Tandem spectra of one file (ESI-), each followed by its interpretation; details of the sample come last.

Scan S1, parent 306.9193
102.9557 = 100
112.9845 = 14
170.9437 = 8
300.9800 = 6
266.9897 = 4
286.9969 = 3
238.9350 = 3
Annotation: Likely inorganic or metal-containing ion. Observed at 628 s. Collision energy 40.

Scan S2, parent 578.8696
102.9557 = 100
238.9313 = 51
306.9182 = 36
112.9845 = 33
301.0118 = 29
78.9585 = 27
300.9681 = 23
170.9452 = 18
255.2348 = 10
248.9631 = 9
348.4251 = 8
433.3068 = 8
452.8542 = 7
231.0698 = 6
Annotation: Likely inorganic or metal-containing ion. Observed at 628 s. Collision energy 40.

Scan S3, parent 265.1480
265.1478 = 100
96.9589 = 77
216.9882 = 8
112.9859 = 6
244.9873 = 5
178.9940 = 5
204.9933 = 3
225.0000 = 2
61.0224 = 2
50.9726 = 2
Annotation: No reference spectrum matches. Formula candidates: C12H25O4S-, score 0.25. Observed at 629 s. Collision energy 40.

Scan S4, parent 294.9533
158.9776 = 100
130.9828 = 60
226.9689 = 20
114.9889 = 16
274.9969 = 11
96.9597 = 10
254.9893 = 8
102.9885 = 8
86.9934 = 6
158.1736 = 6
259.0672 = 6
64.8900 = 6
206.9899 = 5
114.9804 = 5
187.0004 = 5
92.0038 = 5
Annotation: Likely inorganic or metal-containing ion. Observed at 629 s. Collision energy 40.

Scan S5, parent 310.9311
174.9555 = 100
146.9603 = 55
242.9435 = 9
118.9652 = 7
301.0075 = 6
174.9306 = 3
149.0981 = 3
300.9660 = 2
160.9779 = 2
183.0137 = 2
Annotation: Likely inorganic or metal-containing ion. Observed at 629 s. Collision energy 40.

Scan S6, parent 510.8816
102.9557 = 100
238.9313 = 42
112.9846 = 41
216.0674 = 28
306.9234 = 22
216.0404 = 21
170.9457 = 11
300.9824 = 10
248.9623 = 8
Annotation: Likely inorganic or metal-containing ion. Observed at 629 s. Collision energy 40.

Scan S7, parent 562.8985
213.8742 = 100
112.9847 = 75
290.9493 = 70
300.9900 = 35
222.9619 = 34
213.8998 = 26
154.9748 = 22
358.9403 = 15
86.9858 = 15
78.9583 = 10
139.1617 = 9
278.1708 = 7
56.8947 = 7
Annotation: Likely inorganic or metal-containing ion. Observed at 630 s. Collision energy 40.

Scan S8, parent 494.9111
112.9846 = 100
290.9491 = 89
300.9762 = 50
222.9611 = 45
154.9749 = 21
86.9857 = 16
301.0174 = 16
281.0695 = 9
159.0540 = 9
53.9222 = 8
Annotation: Likely inorganic or metal-containing ion. Observed at 630 s. Collision energy 40.

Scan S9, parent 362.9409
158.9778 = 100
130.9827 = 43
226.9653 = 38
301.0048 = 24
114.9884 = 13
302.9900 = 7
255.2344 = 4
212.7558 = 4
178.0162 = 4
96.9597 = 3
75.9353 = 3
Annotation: Likely inorganic or metal-containing ion. Observed at 630 s. Collision energy 40.

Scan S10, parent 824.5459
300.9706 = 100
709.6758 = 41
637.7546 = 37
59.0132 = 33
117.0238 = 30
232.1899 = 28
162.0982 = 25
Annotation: Tentative composition C45H79NO10P-. This scan alone may not settle the call. Some main peaks are unassigned, so the spectrum may be mixed. Observed at 630 s. Collision energy 40.

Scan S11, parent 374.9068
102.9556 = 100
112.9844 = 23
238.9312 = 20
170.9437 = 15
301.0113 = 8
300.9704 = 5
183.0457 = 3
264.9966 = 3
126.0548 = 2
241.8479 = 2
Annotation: Reads as salt cluster ion (C5H5O10ClNa5-). This scan alone may not settle the call. Observed at 631 s. Collision energy 40.

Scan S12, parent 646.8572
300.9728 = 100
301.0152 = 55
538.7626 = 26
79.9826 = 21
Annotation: Likely inorganic or metal-containing ion. Observed at 631 s. Collision energy 40.

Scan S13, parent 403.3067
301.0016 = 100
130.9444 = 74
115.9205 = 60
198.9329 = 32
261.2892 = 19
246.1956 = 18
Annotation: Tentative composition C22H43O6-. Another ion of the same compound would help confirm this. Some main peaks are unassigned, so the spectrum may be mixed. Observed at 631 s. Collision energy 40.

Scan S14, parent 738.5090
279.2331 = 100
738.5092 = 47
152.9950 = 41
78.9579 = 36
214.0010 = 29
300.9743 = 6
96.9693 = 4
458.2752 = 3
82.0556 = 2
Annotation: Tentative composition C41H73NO8P-. This spectrum alone may not be enough to confirm it. Observed at 632 s. Collision energy 40.

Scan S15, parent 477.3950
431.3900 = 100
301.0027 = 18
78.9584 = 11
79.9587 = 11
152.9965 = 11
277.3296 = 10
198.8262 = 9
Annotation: Tentative composition C30H53O4-. Another ion of the same compound would help confirm this. Observed at 632 s. Collision energy 40.

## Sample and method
Sample origin: Triticum aestivum
Acquired on: Thermo Q Exactive HF-X Orbitrap
Study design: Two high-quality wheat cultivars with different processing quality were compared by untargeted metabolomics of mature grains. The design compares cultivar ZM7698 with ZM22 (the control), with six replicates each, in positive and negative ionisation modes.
Strain: Zhoumai 22
Material: grain
Extract: 80% methanol
Method: negative polarity, C18
Sample metadata: cultivar: ZM22
Data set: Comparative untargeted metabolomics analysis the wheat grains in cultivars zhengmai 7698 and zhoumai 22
